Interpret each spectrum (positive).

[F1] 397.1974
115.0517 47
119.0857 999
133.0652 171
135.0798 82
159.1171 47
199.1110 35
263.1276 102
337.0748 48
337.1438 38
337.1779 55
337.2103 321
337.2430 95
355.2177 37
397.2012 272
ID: Likely formula C24H28O5 ([M+H]+, ion C24H29O5+). Retention time: 1.0 min.
Assigned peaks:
- m/z 119.0857 C9H11+
- m/z 133.0652 C9H9O+
- m/z 135.0798 C9H11O+
- m/z 159.1171 C12H15+
- m/z 263.1276 C15H19O4+ (loss of C9H10O)
- m/z 337.1779 C22H25O3+ (loss of C2H4O2)
- m/z 397.2012 precursor
Chance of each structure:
- 0.08 Dimethyldibenzylidene sorbitol, Cc1ccc(C2OC3COC(c4ccc(C)c(C)c4)OC3C(C(O)CO)O2)cc1C as [M+H-H2O]+
- 0.03 Cc1ccc(C2OC(C=CO)C3OC(c4ccc(C)c(C)c4)OCC3O2)cc1C as [M+H]+ (in silico)
- 0.89 other

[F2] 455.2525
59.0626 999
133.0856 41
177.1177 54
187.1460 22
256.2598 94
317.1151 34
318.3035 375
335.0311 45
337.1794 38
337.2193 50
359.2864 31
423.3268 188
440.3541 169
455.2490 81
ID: Tentative composition C26H35N2O5+. This ion alone may not settle the call. Much of the strong signal is not assigned to this ion. Retention time: 1.2 min.

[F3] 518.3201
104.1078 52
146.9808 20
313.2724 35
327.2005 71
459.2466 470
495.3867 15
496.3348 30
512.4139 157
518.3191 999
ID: Probably LPC 16:0, C24H50NO7P, as [M+Na]+. Retention time: 1.7 min.
Assigned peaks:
- m/z 104.1078 C5H14NO+
- m/z 146.9808 C2H5NaO4P+
- m/z 313.2724 C19H37O3+
- m/z 459.2466 C21H41NaO7P+ (loss of C3H9N)
- m/z 518.3191 precursor

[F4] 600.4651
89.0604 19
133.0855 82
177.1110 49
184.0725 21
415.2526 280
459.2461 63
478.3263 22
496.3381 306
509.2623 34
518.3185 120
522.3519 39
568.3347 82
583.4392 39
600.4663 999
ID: The ion is C30H66NO10+. Retention time: 1.7 min.

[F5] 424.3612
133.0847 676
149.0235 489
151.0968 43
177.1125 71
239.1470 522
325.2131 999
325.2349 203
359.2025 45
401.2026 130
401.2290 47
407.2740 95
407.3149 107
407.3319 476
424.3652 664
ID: Tentative composition C22H50NO6+. Retention time: 1.9 min.

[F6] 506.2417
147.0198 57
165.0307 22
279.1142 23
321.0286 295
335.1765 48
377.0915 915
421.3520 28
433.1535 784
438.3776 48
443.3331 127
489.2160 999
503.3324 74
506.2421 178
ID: Likely formula C23H38O7P2 ([M+NH4]+, ion C23H42NO7P2+). Retention time: 2.1 min.
Assigned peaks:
- m/z 147.0198 C5H8O3P+
- m/z 321.0286 C11H15O7P2+ (loss of C12H27N)
- m/z 377.0915 C15H23O7P2+ (loss of C8H19N)
- m/z 433.1535 C19H31O7P2+ (loss of C4H11N)
- m/z 489.2160 C23H39O7P2+ (loss of NH3)
- m/z 506.2421 precursor
Chance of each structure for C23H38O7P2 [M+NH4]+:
- 0.18 CC(C)(C)c1cc(C(C)(C)C)c(OP2OCC3(CO2)COP(=O)(O)OC3)c(C(C)(C)C)c1 (in silico)
- 0.82 other

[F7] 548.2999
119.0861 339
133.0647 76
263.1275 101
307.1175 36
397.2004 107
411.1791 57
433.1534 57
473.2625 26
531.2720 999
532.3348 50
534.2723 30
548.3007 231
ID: Likely formula C33H38O6 ([M+NH4]+, ion C33H42NO6+). Retention time: 2.1 min.
Assigned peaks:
- m/z 119.0861 C9H11+
- m/z 133.0647 C9H9O+
- m/z 263.1275 C15H19O4+
- m/z 397.2004 C24H29O5+ (loss of C9H13NO)
- m/z 411.1791 C24H27O6+ (loss of C9H15N)
- m/z 531.2720 C33H39O6+ (loss of NH3)
- m/z 548.3007 precursor

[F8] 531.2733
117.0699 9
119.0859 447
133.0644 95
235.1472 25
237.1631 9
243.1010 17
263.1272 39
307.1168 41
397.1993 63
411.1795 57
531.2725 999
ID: Tentative composition C33H39O6+. This ion alone may not settle the call. Retention time: 2.2 min.
Assigned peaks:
- m/z 119.0859 C9H11+
- m/z 133.0644 C9H9O+
- m/z 235.1472 C18H19+
- m/z 263.1272 C15H19O4+
- m/z 307.1168 C16H19O6+
- m/z 397.1993 C24H29O5+ (loss of C9H10O)
- m/z 411.1795 C24H27O6+ (loss of C9H12)
- m/z 531.2725 precursor

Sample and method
Organism or sample type: Homo sapiens
Material: plasma
Dataset: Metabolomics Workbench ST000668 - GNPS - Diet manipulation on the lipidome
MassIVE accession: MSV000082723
